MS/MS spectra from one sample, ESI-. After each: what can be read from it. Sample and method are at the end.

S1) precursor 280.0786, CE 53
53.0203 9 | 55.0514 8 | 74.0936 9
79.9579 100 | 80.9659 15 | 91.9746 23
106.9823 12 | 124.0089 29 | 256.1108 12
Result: Likely calcium adduct ion: CaC13H19NOCl-. The spectrum may be mixed. tR 367 s.

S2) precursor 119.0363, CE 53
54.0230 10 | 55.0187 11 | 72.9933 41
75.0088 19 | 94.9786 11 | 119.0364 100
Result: Best ion formula, uncertain: C5H3N4-. tR 373 s.

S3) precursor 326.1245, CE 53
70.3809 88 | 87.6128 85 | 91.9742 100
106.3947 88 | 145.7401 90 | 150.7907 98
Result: Best ion formula, uncertain: C15H20NO7-. A better scan would help confirm this. Much of the strong signal is not assigned to this ion. tR 366 s.

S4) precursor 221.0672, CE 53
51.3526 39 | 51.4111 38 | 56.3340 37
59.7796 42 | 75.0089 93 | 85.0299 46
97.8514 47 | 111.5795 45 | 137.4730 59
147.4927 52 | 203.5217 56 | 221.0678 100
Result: Neutral losses: C6H10O4 to 75.0089. Best ion formula, uncertain: C8H13O7-. A better scan would help confirm this. Much of the strong signal is not assigned to this ion. tR 370 s.

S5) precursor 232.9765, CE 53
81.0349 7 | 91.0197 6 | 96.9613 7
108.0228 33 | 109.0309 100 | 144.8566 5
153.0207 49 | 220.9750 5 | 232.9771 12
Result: Neutral losses: SO3 to 153.0207. The ion is C7H5O7S-. tR 370 s.

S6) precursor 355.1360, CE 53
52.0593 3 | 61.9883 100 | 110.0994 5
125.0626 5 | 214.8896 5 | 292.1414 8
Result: Candidate ion formulas, none certain: C12H23N2O10- (score 0.10, explains 60%). tR 369 s.

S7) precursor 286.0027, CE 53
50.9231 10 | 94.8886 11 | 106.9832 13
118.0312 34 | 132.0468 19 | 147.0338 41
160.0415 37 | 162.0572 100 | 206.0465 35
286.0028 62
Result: Neutral losses: SO3 to 206.0465. Likely formula C10H9NO7S ([M-H]-, ion C10H8NO7S-). tR 370 s.
Possible structures for C10H9NO7S [M-H]- (probability): O=C(O)CC1C(=O)Nc2ccc(OS(=O)(=O)O)cc21 (in silico) 14% | something else 86%

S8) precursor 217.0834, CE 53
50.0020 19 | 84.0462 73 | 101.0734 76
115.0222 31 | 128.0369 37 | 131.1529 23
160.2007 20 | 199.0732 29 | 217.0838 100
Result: Neutral losses: H2O to 199.0732. Best ion formula, uncertain: C8H13N2O5-. A better scan would help confirm this. tR 380 s.

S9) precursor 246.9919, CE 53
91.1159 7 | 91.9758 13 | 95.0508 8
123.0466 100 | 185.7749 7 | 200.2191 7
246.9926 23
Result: Likely formula C8H8O7S ([M-H]-, ion C8H7O7S-). Likely class: Organic sulfuric acids and derivatives. A better scan would help confirm this. tR 367 s.
Possible structures for C8H8O7S [M-H]- (probability): 2-[4-hydroxy-3-(sulfooxy)phenyl]acetic acid, O=C(O)Cc1ccc(O)c(OS(=O)(=O)O)c1 11% | Sulfonyloxydihydroxyphenylacetic acid, O=C(O)Cc1ccc(OS(=O)(=O)O)c(O)c1 8% | something else 81%

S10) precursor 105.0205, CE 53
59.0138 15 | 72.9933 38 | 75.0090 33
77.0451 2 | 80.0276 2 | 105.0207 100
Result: No confident match or formula. tR 383 s.

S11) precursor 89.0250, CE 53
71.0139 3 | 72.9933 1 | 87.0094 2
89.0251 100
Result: Neutral losses: H2O to 71.0139. Main product ions: 72.9933 C2HO3-, 71.0139 C3H3O2-. Likely formula C3H6O3 ([M-H]-, ion C3H5O3-). tR 379 s.
Possible structures for C3H6O3 [M-H]- (probability): Lactic acid, CC(O)C(=O)O 12% | 1,1-dihydroxypropan-2-one, CC(=O)C(O)O 8% | Dihydroxyacetone, O=C(CO)CO 6% | prop-2-ene-1,1,2-triol, C=C(O)C(O)O 5% | 3,3-dihydroxypropanal, O=CCC(O)O 4% | something else 65%

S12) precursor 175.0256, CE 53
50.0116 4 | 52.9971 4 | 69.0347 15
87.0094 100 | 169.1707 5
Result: The ion at 87.0094 would be the monomer if this is a proton-bound dimer. tR 383 s.

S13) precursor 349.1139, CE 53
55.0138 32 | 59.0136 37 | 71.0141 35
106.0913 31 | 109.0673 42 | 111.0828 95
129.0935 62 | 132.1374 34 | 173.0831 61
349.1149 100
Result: Neutral losses: C6H8O6 to 173.0831. Best ion formula, uncertain: C14H21O10-. A better scan would help confirm this. tR 373 s.
Possible structures for C14H22O10 [M-H]- (probability): CC(=O)OCC1OC=CC(OC2OC(CO)C(O)C(O)C2O)C1O 17% | something else 83%

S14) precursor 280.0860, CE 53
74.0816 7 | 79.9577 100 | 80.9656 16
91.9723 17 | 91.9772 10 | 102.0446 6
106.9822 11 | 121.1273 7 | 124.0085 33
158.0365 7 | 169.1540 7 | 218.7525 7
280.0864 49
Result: Likely calcium adduct ion: CaC12H18NO4-. tR 366 s.

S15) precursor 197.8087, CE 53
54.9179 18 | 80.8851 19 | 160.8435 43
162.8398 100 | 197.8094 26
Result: Reads as inorganic or metal-containing ion. tR 380 s.

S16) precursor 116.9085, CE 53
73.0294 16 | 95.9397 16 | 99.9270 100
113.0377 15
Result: Reads as inorganic or metal-containing ion. The spectrum may be mixed. tR 370 s.

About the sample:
Sample origin: Rattus norvegicus
Instrument: Thermo Q Exactive Orbitrap
Treatment: vehicle (saline)
Time: 3 weeks treatment
Health: control (group housed)
Material: serum
Sample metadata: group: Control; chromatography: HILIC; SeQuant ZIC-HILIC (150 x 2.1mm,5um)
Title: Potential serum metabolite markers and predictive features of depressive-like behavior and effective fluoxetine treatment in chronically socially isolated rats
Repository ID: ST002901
